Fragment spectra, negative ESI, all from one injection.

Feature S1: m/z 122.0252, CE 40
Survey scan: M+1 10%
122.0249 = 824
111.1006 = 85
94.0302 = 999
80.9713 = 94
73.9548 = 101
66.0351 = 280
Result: Neutral losses: CO to 94.0302. Candidate ion formulas, none certain: C6H4NO2- 0.83. If right, neutral C6H5NO2, [M-H]-. Assuming C6H4NO2-: fragments: 94.0302 C5H4NO-, 66.0351 C4H4N-. Observed at 10.8 min.

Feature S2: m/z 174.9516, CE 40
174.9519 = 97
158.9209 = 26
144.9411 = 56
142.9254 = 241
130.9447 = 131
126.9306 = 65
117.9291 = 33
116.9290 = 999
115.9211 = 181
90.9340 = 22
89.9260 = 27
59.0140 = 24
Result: Reads as inorganic or metal-containing ion. (p = 0.80). Observed at 10.1 min.

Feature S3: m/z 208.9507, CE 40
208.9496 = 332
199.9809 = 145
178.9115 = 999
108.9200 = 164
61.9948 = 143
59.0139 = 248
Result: Reads as inorganic or metal-containing ion. (p = 0.65) The spectrum may be mixed. Observed at 10.8 min.

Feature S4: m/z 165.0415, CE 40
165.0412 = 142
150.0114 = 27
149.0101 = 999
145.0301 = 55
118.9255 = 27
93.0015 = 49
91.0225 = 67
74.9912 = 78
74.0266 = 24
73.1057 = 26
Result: Candidate ion formulas, none certain: C6H13OS2- 0.66. If right, neutral C6H14OS2, [M-H]-. Assuming C6H13OS2-: fragment formulas: 149.0101 C5H9OS2-, 91.0225 C3H7OS-, 74.9912 C2H3OS-. Observed at 10.1 min.

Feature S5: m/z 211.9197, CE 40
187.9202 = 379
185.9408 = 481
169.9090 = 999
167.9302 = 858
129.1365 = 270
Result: Reads as inorganic or metal-containing ion. (p = 0.80). Observed at 10.5 min.

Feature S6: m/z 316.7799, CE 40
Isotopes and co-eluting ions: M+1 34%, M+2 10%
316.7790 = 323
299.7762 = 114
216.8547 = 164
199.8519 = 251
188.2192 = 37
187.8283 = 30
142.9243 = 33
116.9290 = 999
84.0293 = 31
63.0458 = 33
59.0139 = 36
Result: Reads as inorganic or metal-containing ion. (p = 0.80). Observed at 10.8 min.

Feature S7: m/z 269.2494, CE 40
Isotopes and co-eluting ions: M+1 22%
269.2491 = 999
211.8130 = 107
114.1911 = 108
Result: Ion formula probably C17H33O2-. This scan alone may not settle the call. Observed at 10.5 min.

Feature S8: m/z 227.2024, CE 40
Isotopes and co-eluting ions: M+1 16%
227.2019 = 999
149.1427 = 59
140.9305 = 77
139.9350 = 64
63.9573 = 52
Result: Ion formula C14H27O2-; adduct and structure open. Observed at 10.7 min.

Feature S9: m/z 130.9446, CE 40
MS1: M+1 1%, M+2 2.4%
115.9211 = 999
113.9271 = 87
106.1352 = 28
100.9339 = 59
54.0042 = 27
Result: Reads as inorganic or metal-containing ion. (p = 0.80). Observed at 10.8 min.

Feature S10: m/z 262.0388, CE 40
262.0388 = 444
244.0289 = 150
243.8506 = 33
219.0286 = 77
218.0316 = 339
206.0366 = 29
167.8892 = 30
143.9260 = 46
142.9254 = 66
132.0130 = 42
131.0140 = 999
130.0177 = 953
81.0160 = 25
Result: Reads as metal adduct ion. (p = 0.60). Observed at 10.3 min.

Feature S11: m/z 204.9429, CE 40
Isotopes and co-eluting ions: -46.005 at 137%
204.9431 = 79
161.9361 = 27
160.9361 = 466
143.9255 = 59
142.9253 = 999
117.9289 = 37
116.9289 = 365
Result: Reads as inorganic or metal-containing ion. (p = 0.80). Observed at 10.7 min.

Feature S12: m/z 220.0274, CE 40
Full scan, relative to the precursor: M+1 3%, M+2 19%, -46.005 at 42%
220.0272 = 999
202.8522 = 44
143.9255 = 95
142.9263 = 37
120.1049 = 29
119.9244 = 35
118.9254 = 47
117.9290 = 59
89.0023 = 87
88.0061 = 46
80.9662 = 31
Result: Reads as inorganic or metal-containing ion. This scan alone may not settle the call. (p = 0.78). Observed at 10.6 min.

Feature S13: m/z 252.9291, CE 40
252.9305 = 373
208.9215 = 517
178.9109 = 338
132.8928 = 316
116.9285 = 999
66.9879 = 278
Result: Reads as inorganic or metal-containing ion. (p = 0.65) The spectrum may be mixed. Observed at 10.6 min.

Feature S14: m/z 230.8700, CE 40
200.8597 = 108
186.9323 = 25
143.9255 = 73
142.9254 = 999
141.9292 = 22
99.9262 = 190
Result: Reads as inorganic or metal-containing ion. (p = 0.80) The spectrum may be mixed. Observed at 10.4 min.

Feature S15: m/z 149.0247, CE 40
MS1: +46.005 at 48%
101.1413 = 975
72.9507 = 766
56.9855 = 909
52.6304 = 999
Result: Ion formula C8H5O3-; adduct and structure open. Much of the strong signal is not assigned to this ion. Observed at 10.6 min.

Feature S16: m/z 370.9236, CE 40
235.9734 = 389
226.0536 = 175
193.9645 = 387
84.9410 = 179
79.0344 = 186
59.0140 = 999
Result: Reads as inorganic or metal-containing ion. (p = 0.80). Observed at 10.7 min.

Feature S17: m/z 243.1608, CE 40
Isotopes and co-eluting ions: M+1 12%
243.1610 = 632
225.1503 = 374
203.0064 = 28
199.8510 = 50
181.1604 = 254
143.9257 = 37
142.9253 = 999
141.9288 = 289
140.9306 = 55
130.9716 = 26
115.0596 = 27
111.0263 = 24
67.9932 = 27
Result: Ion formula C13H23O4-; adduct and structure open. Observed at 10.6 min.

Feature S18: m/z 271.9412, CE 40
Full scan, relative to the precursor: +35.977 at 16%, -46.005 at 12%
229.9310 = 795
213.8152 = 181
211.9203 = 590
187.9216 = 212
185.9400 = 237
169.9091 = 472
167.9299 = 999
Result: Reads as inorganic or metal-containing ion. (p = 0.80). Observed at 10.7 min.

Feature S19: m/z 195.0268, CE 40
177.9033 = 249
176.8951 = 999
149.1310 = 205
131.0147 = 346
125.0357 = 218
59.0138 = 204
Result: Reads as inorganic or metal-containing ion. This scan alone may not settle the call. (p = 0.78) The spectrum may be mixed. Observed at 10.3 min.

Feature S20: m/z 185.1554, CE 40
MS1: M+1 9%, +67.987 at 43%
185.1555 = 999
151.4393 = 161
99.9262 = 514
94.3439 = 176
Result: Ion formula C11H21O2-; adduct and structure open. This scan alone may not settle the call. Observed at 10.1 min.

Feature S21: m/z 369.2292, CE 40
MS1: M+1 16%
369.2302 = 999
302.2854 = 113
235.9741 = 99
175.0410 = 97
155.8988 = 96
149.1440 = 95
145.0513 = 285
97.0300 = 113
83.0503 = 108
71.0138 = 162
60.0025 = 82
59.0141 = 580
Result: Ion formula probably C20H33O6-. This scan alone may not settle the call. (p = 0.84). Observed at 10.6 min.
Peaks:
- m/z 59.0141 C2H3O2-
- m/z 71.0138 C3H3O2-
- m/z 83.0503 C5H7O-
- m/z 97.0300 C5H5O2-
- m/z 145.0513 C6H9O4-
- m/z 175.0410 C10H7O3-
- m/z 369.2302 C20H33O6- (precursor)

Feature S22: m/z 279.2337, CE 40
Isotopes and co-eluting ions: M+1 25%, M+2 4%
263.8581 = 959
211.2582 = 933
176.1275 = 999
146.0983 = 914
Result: Ion formula probably C18H31O2-. Much of the strong signal is not assigned to this ion. Observed at 10.6 min.

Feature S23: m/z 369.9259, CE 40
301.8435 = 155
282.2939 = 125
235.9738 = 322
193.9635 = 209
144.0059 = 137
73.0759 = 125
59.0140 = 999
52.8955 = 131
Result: Reads as inorganic or metal-containing ion. (p = 0.80). Observed at 10.3 min.

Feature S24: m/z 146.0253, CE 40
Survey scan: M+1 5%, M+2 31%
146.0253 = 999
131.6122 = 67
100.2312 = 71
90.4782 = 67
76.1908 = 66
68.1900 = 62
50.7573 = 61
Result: Ion formula probably C8H4NO2-. This scan alone may not settle the call. Observed at 10.5 min.

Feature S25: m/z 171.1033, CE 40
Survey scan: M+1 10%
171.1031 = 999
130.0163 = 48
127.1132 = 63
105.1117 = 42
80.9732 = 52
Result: Ion formula probably C9H15O3-. Observed at 10.8 min.

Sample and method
Sample origin: Mus musculus
Acquired on: Thermo Q Exactive HF hybrid Orbitrap
Run details: genotype: Shank3b knockout; material: anterior cingulate cortex; treatment: KO; sample source: Anterior Cingulate Cortex; chromatography: Reversed phase; Thermo Hypersil GOLD aQ (100 x 2.1mm,1.9um)
Title: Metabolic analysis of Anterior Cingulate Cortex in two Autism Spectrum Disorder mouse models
